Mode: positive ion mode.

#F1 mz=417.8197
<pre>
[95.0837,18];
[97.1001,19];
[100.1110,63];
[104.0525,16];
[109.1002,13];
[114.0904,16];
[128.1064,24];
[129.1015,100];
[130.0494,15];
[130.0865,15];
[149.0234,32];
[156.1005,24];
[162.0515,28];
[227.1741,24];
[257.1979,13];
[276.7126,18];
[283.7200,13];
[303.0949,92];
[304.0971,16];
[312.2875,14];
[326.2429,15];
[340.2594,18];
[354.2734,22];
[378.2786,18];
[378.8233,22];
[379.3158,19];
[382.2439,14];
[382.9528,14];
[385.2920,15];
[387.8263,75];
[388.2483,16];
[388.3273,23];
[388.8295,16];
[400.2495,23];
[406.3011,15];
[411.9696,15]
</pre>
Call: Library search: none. No confident formula. Low-mass fragments fit 100.1110 C6H14N+, 97.1001 C7H13+. Elutes at 426 s.

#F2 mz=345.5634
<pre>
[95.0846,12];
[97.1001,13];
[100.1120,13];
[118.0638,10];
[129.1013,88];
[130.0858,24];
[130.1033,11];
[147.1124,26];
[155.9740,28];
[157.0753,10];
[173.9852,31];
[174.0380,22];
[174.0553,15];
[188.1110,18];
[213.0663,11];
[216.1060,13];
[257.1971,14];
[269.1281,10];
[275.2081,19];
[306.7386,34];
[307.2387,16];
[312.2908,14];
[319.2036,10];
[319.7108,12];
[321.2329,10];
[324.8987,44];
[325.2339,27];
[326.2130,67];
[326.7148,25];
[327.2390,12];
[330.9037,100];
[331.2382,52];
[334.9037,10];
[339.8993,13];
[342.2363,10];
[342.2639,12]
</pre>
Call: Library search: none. No confident formula. Low-mass fragments fit 100.1120 C6H14N+, 97.1001 C7H13+. Elutes at 431 s.

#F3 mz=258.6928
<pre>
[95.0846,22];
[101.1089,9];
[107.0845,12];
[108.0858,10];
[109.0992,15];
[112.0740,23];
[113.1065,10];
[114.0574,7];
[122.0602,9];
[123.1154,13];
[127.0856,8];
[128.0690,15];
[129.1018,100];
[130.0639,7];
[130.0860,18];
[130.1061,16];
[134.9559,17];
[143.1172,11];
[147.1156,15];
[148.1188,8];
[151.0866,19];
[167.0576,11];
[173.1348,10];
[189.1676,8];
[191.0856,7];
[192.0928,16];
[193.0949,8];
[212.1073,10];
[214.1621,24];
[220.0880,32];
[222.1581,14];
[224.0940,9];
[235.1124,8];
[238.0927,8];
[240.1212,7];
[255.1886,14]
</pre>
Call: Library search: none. No confident formula. Elutes at 436 s.

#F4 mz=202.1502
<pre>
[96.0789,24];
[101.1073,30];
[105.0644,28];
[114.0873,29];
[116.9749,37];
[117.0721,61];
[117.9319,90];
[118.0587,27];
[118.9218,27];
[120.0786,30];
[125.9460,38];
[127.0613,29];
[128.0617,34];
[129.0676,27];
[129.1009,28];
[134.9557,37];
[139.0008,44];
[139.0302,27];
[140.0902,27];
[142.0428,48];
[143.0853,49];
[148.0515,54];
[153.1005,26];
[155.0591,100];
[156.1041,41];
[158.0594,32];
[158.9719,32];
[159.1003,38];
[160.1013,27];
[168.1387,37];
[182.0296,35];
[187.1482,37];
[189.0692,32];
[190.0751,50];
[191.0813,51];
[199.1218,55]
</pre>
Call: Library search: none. No confident formula. Elutes at 436 s.

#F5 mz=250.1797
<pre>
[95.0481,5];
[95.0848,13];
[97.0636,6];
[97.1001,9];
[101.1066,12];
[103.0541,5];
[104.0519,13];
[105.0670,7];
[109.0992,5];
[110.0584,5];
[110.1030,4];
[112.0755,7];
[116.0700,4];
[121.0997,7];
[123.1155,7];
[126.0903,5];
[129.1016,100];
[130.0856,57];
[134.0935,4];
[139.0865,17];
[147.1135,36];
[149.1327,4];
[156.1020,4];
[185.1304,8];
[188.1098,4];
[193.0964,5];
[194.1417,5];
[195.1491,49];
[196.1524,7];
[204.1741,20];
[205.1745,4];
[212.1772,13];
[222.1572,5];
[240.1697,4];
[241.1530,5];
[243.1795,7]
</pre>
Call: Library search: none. No confident formula. Precursor loses CH2O2 to 204.1741. Low-mass fragments fit 101.1066 C5H13N2+, 97.1001 C7H13+. Elutes at 437 s.

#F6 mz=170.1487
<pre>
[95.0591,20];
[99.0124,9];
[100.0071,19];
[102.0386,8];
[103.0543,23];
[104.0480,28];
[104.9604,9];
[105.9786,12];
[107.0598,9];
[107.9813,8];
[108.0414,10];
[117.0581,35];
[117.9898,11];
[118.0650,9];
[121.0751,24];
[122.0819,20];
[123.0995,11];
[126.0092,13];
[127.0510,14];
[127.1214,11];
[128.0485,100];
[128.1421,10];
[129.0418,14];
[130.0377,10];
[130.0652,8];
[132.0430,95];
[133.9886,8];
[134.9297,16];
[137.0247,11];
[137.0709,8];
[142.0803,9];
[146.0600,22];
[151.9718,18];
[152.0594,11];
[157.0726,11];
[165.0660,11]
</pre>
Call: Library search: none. No confident formula. Elutes at 441 s.

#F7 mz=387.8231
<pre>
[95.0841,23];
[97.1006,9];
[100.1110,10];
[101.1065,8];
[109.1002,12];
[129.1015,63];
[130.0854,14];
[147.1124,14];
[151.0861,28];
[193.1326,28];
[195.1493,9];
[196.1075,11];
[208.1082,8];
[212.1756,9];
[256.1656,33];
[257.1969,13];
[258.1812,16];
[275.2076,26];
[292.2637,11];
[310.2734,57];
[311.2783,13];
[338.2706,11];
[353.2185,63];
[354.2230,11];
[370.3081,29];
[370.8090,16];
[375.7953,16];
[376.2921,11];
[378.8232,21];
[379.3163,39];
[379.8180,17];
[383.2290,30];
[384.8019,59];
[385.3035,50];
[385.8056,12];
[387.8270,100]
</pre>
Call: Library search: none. No confident formula. Low-mass fragments fit 101.1065 C5H13N2+, 100.1110 C6H14N+, 97.1006 C7H13+. Elutes at 444 s.

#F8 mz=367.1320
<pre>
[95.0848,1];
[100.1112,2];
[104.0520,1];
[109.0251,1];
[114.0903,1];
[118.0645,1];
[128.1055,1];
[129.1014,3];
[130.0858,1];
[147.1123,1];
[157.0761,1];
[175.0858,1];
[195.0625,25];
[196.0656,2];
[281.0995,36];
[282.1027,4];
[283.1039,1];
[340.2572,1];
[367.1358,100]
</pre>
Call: Ion formula probably C16H24NaO8+. Estimated probability 0.80. Elutes at 449 s.

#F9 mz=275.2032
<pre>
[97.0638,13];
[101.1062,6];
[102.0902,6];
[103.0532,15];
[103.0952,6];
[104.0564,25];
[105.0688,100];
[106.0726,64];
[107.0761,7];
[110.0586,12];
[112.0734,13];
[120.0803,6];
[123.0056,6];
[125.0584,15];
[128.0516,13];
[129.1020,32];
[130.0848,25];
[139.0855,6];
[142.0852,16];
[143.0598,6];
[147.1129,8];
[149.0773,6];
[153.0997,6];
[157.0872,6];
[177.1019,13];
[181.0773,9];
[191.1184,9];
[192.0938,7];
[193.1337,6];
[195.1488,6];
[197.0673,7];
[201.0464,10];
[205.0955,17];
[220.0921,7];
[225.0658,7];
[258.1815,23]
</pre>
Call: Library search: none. No confident formula. Elutes at 449 s.

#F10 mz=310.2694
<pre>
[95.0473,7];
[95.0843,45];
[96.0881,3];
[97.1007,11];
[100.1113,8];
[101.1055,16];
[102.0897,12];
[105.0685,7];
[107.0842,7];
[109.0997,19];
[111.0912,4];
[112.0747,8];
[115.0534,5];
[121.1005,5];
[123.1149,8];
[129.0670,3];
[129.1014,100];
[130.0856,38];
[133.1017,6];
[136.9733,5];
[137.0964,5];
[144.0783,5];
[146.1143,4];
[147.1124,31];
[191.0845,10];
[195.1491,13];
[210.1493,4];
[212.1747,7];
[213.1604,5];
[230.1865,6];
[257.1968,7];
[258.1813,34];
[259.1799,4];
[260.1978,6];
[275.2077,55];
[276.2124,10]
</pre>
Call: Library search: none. No confident formula. Low-mass fragments fit 101.1055 C5H13N2+, 100.1113 C6H14N+, 97.1007 C7H13+. Elutes at 452 s.

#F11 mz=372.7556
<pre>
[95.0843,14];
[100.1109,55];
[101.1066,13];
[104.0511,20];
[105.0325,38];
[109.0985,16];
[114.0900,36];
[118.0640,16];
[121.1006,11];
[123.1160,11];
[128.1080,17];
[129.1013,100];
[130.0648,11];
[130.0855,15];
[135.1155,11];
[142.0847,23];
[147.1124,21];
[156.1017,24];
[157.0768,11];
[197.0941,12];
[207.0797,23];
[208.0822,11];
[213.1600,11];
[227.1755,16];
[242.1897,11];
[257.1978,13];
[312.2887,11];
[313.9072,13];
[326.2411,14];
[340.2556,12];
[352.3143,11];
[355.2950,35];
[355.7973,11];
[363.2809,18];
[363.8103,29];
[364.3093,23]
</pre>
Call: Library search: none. No confident formula. Low-mass fragments fit 130.0648 C9H8N+, 128.1080 C7H14NO+, 101.1066 C5H13N2+, 100.1109 C6H14N+. Elutes at 458 s.

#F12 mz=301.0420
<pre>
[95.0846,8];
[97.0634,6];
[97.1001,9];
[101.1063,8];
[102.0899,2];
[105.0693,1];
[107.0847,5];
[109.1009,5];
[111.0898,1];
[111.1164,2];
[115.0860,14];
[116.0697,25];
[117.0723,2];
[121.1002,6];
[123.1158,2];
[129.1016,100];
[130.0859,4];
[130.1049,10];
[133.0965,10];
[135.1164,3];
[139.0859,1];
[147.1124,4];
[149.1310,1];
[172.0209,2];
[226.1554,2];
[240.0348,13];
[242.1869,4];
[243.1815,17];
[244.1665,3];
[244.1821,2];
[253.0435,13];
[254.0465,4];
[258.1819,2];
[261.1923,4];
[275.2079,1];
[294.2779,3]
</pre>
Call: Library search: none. Candidate ion formulas, none certain: C7H14N2O9P+ (score 0.20, explains 72%). Low-mass fragments fit 116.0697 C5H10NO2+, 115.0860 C5H11N2O+, 97.1001 C7H13+. Elutes at 462 s.

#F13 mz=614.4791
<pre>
[100.1106,7];
[102.0665,74];
[111.0716,8];
[113.0585,3];
[114.0913,3];
[115.0738,4];
[117.0906,10] [C6H13O2+];
[124.0800,64];
[129.1012,10];
[131.0702,6] [C6H11O3+];
[133.0852,100] [C6H13O3+];
[134.0886,5];
[142.0858,7];
[144.0766,19];
[146.0931,28];
[155.0988,19];
[156.1016,3];
[166.0899,13];
[168.1070,13];
[175.0963,4];
[177.1124,40] [C8H17O4+];
[178.1147,3];
[188.1024,7];
[190.1197,5] [C12H16NO+];
[199.1250,6];
[210.1150,3];
[212.1320,3];
[213.1590,3];
[221.1388,10] [C10H21O5+];
[232.1287,3];
[254.1434,3];
[275.2078,4];
[300.7394,3];
[326.2445,6] [C22H32NO+];
[340.2589,5];
[614.4839,4] [C31H68NO10+ (precursor)]
</pre>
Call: Ion formula probably C31H68NO10+. Estimated probability 0.51. Elutes at 463 s.

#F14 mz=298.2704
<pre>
[95.0845,28] [C7H11+];
[97.0638,7] [C6H9O+];
[97.1006,17] [C7H13+];
[100.1108,100] [C6H14N+ loss of C12H22O2];
[101.1125,7];
[105.0686,26] [C8H9+ loss of C10H27NO2];
[107.0849,12] [C8H11+ loss of C10H25NO2];
[109.1014,15] [C8H13+ loss of C10H23NO2];
[110.1016,6];
[111.0846,7];
[114.0898,24] [C6H12NO+ loss of C12H24O];
[115.0530,5];
[115.0861,13];
[115.1007,6];
[116.0695,13] [C5H10NO2+ loss of C13H26];
[121.1011,11] [C9H13+ loss of C9H23NO2];
[128.1058,9] [C7H14NO+ loss of C11H22O];
[129.1014,86];
[130.1042,12];
[135.1142,9] [C10H15+ loss of C8H21NO2];
[142.0876,8];
[149.1337,5];
[154.1214,6] [C9H16NO+ loss of C9H20O];
[161.1309,5] [C12H17+ loss of C6H19NO2];
[164.1454,12];
[191.0862,8];
[192.0965,8];
[199.1800,7];
[203.0858,8];
[210.1497,7];
[220.0881,6];
[221.0945,8];
[243.1802,12];
[244.1629,5];
[253.0438,8];
[254.1487,5]
</pre>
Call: Ion formula probably C18H36NO2+. Estimated probability 0.63. Elutes at 468 s.

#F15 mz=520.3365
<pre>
[100.1101,34] [C6H14N+];
[102.0660,85] [C3H8N3O+];
[113.0588,6] [C6H9O2+];
[114.0924,10] [C6H12NO+];
[124.0795,93];
[128.1055,19] [C7H14NO+];
[129.1022,45];
[130.0866,14] [C6H12NO2+];
[133.0849,100];
[142.0868,12] [C7H12NO2+];
[144.0759,11] [C5H10N3O2+];
[146.0941,17] [C10H12N+];
[147.1115,15] [C6H15N2O2+];
[155.0991,17];
[156.1021,18] [C8H14NO2+];
[164.1036,7];
[177.1117,46];
[193.1305,7];
[220.0879,6];
[221.0914,10] [C11H13N2O3+];
[221.1393,6];
[227.1707,8];
[228.1190,6];
[241.1373,6];
[241.1883,8] [C13H25N2O2+];
[257.1971,10];
[312.2881,6] [C19H38NO2+];
[362.7773,8];
[364.7408,7];
[386.3011,9] [C20H40N3O4+ loss of C5H10O2S];
[439.3237,7];
[463.8436,6];
[492.5776,6];
[493.8525,7];
[499.3241,6];
[520.3387,15] [C25H50N3O6S+ (precursor)]
</pre>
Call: Likely formula C25H49N3O6S ([M+H]+, ion C25H50N3O6S+). This scan alone may not settle the call. Estimated probability 0.86. Elutes at 474 s.

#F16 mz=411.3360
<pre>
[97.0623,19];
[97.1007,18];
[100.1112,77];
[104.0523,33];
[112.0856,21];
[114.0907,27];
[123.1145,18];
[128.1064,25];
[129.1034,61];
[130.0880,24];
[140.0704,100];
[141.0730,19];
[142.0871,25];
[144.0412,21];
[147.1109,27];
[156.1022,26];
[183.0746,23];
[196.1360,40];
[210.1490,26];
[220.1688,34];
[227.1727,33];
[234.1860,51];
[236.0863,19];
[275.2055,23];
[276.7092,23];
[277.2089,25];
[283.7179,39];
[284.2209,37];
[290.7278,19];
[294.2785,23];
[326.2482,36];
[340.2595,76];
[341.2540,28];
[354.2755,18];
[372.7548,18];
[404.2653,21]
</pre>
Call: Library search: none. No confident formula. Low-mass fragments fit 142.0871 C7H12NO2+, 100.1112 C6H14N+, 97.1007 C7H13+. Elutes at 475 s.

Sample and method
Sample origin: Photorhabdus or Xenorhabdus
Mass spectrometer: impact
Preparation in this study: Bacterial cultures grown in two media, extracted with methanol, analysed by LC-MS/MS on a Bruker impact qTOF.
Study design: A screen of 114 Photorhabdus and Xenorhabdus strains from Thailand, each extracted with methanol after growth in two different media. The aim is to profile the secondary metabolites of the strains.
Extract: methanol
Method: Bruker impact qTOF LC-MS/MS
Material: bacterial culture extract
Data set: PhotoXeno Thai screen
